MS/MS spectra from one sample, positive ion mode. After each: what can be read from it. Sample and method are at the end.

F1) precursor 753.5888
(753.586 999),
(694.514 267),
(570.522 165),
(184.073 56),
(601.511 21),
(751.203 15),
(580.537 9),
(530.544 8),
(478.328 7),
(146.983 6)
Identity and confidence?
Likely the lipid SM 36:1;O2 (C41H83N2O6P, [M+Na]+). RT = 6.5 min.
Assigned peaks: 570.522: C36H69NNaO2+; 694.514: C38H74NNaO6P+; 753.586: C41H83N2NaO6P+ precursor

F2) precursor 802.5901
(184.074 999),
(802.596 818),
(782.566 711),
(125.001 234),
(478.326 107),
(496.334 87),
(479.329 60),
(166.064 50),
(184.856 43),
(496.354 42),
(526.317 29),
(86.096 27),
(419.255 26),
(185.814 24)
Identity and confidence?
Likely the lipid PC 36:2;O (C44H84NO9P, [M+H]+). This scan alone may not settle the call. RT = 6.2 min.
Assigned peaks: 125.001: C2H6O4P+; 184.074: C5H15NO4P+; 802.596: C44H85NO9P+ precursor

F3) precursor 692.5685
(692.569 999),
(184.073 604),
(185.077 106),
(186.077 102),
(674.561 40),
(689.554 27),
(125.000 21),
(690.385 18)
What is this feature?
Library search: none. Formula candidates: C37H79N3O6P+, score 0.69. The first would be C37H78N3O6P as [M+H]+. Assuming C37H79N3O6P+: peaks explained: 674.561 C37H77N3O5P+, 184.073 C5H15NO4P+. RT = 5.5 min

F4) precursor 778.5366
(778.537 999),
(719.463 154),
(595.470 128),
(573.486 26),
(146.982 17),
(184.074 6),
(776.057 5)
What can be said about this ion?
Best ion formula, uncertain: C42H78NNaO8P+. Class: Glycerophospholipids. RT = 5.7 min.
Assigned peaks: 146.982: C2H5NaO4P+; 719.463: C39H69NaO8P+; 778.537: C42H78NNaO8P+ precursor

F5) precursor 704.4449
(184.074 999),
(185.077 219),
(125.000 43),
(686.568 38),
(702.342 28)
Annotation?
Ion C36H67NO10P+, likely [M+H]+ of C36H66NO10P; structure open. Class: Glycerophospholipids. RT = 5.8 min.
Assigned peaks: 125.000: C2H6O4P+; 184.074: C5H15NO4P+

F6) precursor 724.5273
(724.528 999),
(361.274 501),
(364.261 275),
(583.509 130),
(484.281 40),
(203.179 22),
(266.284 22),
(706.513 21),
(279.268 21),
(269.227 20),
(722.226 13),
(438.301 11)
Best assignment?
A weak lead: PE O-36:5, C41H74NO7P, [M+H]+. RT = 6.7 min.
Assigned peaks: 203.179: C15H23+; 266.284: C18H36N+; 269.227: C20H29+; 279.268: C19H35O+; 361.274: C23H37O3+; 364.261: C18H39NO4P+; 484.281: C25H43NO6P+; 583.509: C39H67O3+; 724.528: C41H75NO7P+ precursor

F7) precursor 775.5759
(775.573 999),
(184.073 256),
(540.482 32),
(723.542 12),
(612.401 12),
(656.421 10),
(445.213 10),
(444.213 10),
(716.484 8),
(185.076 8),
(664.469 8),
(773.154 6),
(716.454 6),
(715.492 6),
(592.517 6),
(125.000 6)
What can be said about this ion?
A weak lead: SM 40:7;O2, C45H79N2O6P, [M+H]+. RT = 5.4 min.
Assigned peaks: 184.073: C5H15NO4P+; 723.542: C41H76N2O6P+; 775.573: C45H80N2O6P+ precursor

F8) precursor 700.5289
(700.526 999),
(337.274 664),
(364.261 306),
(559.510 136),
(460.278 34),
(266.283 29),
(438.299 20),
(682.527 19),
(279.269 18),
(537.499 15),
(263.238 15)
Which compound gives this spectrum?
A weak lead: PE O-34:3, C39H74NO7P, [M+H]+. RT = 6.7 min.
Assigned peaks: 337.274: C21H37O3+; 364.261: C18H39NO4P+; 559.510: C37H67O3+; 700.526: C39H75NO7P+ precursor

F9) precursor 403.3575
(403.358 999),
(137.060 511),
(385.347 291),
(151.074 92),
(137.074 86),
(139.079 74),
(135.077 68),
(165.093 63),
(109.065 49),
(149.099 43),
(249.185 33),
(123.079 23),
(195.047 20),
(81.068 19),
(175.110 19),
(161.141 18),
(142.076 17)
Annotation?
Ion C27H47O2+, likely [M+H]+ of C27H46O2; structure open. This scan alone may not settle the call. RT = 5.7 min.
Assigned peaks: 109.065: C7H9O+; 137.060: C8H9O2+; 249.185: C16H25O2+; 385.347: C27H45O+; 403.358: C27H47O2+ precursor
Structure candidates for C27H46O2 [M+H]+, most likely first: delta-Tocopherol, Cc1cc(O)cc2c1OC(C)(CCCC(C)CCCC(C)CCCC(C)C)CC2 0.36; CC1=CC(=O)C=C(CCC(C)CCCC(C)CCCC(C)CCCC(C)C)C1=O (in silico) 0.07; Cc1cc2c(cc1O)CCC(C)(CCCC(C)CCCC(C)CCCC(C)C)O2 0.03; other 0.54

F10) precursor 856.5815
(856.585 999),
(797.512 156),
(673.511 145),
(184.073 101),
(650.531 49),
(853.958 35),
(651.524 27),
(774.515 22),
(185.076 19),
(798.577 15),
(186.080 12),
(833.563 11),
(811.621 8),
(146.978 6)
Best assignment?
Likely the lipid PC 40:6 (C48H84NO8P, [M+Na]+). This scan alone may not settle the call. RT = 6.8 min.
Assigned peaks: 774.515: C43H76NaO8P+•; 797.512: C45H75NaO8P+; 856.585: C48H84NNaO8P+ precursor

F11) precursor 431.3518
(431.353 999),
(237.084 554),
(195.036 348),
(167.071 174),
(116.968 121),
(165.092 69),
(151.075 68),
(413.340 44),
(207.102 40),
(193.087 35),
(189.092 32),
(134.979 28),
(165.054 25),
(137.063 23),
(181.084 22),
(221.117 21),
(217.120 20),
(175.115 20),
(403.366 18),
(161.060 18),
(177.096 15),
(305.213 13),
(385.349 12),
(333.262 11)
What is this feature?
The ion is C28H47O3+. This scan alone may not settle the call. RT = 5.4 min

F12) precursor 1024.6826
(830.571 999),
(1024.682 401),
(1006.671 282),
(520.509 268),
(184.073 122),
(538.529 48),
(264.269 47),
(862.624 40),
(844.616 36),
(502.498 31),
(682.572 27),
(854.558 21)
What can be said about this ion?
The ion is C52H98NO18+. This scan alone may not settle the call. RT = 5.7 min

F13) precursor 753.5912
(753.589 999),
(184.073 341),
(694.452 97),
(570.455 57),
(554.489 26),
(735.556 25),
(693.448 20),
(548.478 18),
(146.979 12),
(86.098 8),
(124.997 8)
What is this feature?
Best ion formula, uncertain: C43H82N2O6P+. RT = 5.7 min

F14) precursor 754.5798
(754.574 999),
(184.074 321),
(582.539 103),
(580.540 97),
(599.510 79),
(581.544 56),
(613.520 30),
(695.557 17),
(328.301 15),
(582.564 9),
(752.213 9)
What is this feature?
Best ion formula, uncertain: C43H81NO7P+. RT = 6.3 min.
Assigned peaks: 184.074: C5H15NO4P+; 328.301: C23H38N+; 613.520: C40H69O4+; 754.574: C43H81NO7P+ precursor

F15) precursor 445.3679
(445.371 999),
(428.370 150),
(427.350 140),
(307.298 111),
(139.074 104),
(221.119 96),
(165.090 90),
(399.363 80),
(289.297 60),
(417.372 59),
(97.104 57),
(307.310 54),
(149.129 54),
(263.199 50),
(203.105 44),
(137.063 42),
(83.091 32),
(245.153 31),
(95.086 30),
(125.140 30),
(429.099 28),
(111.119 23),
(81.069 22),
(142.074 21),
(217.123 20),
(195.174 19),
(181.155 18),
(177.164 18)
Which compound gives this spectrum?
Best ion formula, uncertain: C29H49O3+. RT = 5.5 min

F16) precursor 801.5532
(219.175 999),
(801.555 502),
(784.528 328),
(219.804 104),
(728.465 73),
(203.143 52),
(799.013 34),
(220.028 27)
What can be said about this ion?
Tentatively Irganox 3114, CC(C)(C)c1cc(Cn2c(=O)n(Cc3cc(C(C)(C)C)c(O)c(C(C)(C)C)c3)c(=O)n(Cc3cc(C(C)(C)C)c(O)c(C(C)(C)C)c3)c2=O)cc(C(C)(C)C)c1O (C48H69N3O6, [M+NH4]+). Class: Benzene and substituted derivatives. RT = 5.6 min.
Assigned peaks: 203.143: C14H19O+; 219.175: C15H23O+; 728.465: C44H62N3O6+; 784.528: C48H70N3O6+; 801.555: C48H73N4O6+ precursor
Structure candidates for C48H69N3O6 [M+NH4]+, most likely first: Irganox 3114, CC(C)(C)c1cc(Cn2c(=O)n(Cc3cc(C(C)(C)C)c(O)c(C(C)(C)C)c3)c(=O)n(Cc3cc(C(C)(C)C)c(O)c(C(C)(C)C)c3)c2=O)cc(C(C)(C)C)c1O 0.66; other 0.34

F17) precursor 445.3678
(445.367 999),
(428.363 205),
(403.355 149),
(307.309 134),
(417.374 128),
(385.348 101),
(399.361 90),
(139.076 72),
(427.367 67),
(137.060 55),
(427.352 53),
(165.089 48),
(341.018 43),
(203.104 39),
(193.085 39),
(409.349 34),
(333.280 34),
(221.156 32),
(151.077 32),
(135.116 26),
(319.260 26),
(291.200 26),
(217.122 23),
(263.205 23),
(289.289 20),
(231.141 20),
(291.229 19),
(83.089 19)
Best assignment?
The ion is C29H49O3+. This scan alone may not settle the call. RT = 6.0 min

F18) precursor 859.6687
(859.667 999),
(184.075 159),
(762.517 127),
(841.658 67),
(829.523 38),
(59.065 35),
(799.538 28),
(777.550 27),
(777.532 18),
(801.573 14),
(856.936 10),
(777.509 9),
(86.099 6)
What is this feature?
Best ion formula, uncertain: C51H92N2O6P+. This scan alone may not settle the call. RT = 5.5 min

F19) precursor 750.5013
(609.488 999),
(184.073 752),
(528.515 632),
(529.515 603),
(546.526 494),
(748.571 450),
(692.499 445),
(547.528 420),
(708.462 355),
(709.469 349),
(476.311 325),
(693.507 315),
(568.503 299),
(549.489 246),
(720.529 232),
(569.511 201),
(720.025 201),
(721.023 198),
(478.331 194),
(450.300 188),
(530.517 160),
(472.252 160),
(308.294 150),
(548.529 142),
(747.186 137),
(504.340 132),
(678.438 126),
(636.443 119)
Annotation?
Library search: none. Formula candidates: C40H74NNaO8P+, score 0.10. RT = 6.0 min

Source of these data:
Source given for the study: Homo sapiens/Rattus norvegicus
Sample metadata: method: QTOF positive mode
Study: Metabolomics Workbench ST000661 - GNPS - CHOICE clinical weight loss study
MassIVE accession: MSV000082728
